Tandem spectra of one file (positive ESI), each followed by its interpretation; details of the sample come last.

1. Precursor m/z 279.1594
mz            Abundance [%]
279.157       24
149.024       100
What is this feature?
Likely formula C16H22O4 ([M+H]+, ion C16H23O4+). Retention time: 10.6 min.
Fragment ions: 149.024 C8H5O3+ | 279.157 C16H23O4+ precursor
Possible structures for C16H22O4 [M+H]+ (probability): Dibutyl phthalate, CCCCOC(=O)c1ccccc1C(=O)OCCCC, p=0.30 | Diisobutyl phthalate, CC(C)COC(=O)c1ccccc1C(=O)OCC(C)C, p=0.11 | MEHP, CCCCC(CC)COC(=O)c1ccccc1C(=O)O, p=0.06 | Octyl hydrogen phthalate, CCCCCCCCOC(=O)c1ccccc1C(=O)O, p=0.04 | Di-tert-butyl phthalate, CC(C)(C)OC(=O)c1ccccc1C(=O)OC(C)(C)C, p=0.03 | something else, p=0.46

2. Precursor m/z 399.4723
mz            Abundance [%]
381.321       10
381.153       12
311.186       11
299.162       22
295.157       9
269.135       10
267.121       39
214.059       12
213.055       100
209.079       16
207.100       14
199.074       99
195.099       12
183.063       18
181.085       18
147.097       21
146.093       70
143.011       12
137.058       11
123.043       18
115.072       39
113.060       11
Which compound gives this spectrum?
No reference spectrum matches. No confident formula. Low-mass fragments fit 146.093 C5H12N3O2+, 113.060 C6H9O2+. Retention time: 10.6 min.

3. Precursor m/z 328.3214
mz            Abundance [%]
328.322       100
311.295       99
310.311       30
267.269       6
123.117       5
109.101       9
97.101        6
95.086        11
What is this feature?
Likely NAE 18:0, CCCCCCCCCCCCCCCCCC(=O)NCCO or a close isomer (C20H41NO2, [M+H]+). Retention time: 10.7 min.
Fragment ions: 95.086 C7H11+ | 97.101 C7H13+ | 109.101 C8H13+ | 123.117 C9H15+ | 267.269 C18H35O+ loss of C2H7NO | 310.311 C20H40NO+ loss of H2O | 311.295 C20H39O2+ loss of NH3 | 328.322 C20H42NO2+ precursor
Possible structures for C20H41NO2 [M+H]+ (probability): NAE 18:0, CCCCCCCCCCCCCCCCCC(=O)NCCO, p=0.70 | something else, p=0.30

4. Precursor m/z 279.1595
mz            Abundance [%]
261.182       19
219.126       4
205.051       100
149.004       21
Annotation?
The ion is C16H23O4+. This scan alone may not settle the call. Some main peaks are unassigned, so the spectrum may be mixed. Retention time: 10.8 min.

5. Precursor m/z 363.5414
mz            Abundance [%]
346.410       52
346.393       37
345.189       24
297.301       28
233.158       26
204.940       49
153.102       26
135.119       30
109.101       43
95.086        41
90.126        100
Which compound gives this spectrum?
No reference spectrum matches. No confident formula. Low-mass fragments fit 109.101 C8H13+, 95.086 C7H11+. Retention time: 10.4 min.

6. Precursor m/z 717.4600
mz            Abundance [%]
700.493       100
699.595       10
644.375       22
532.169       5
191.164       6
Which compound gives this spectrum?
Ion formula probably C42H61N4O6+. This scan alone may not settle the call. Some main peaks are unassigned, so the spectrum may be mixed. Retention time: 10.5 min.

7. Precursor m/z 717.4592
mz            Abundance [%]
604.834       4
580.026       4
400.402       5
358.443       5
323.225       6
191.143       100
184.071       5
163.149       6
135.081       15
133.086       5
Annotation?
Likely Antioxidant TH-1790, Cc1cc(C(C)(C)C)c(O)c(C)c1Cn1c(=O)n(Cc2c(C)cc(C(C)(C)C)c(O)c2C)c(=O)n(Cc2c(C)cc(C(C)(C)C)c(O)c2C)c1=O (C42H57N3O6, [M+NH4]+). Retention time: 10.7 min.
Fragment ions: 135.081 C9H11O+ | 163.149 C12H19+ | 184.071 C7H10N3O3+ | 191.143 C13H19O+ (*Cc1c(C)cc(C(C)(C)C)c(O)c1C)
Possible structures for C42H57N3O6 [M+NH4]+ (probability): Antioxidant TH-1790, Cc1cc(C(C)(C)C)c(O)c(C)c1Cn1c(=O)n(Cc2c(C)cc(C(C)(C)C)c(O)c2C)c(=O)n(Cc2c(C)cc(C(C)(C)C)c(O)c2C)c1=O, p=0.78 | something else, p=0.22

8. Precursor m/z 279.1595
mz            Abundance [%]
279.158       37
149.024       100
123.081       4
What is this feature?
Likely formula C16H22O4 ([M+H]+, ion C16H23O4+). Retention time: 10.8 min.
Fragment ions: 123.081 C8H11O+ | 149.024 C8H5O3+ | 279.158 C16H23O4+ precursor
Possible structures for C16H22O4 [M+H]+ (probability): Dibutyl phthalate, CCCCOC(=O)c1ccccc1C(=O)OCCCC, p=0.30 | Diisobutyl phthalate, CC(C)COC(=O)c1ccccc1C(=O)OCC(C)C, p=0.07 | MEHP, CCCCC(CC)COC(=O)c1ccccc1C(=O)O, p=0.05 | something else, p=0.58

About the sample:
Mass spectrometer: LTQ Velos ETD
Method: lipidomics LC-MS/MS positive mode
Run type: pooled QC
Title: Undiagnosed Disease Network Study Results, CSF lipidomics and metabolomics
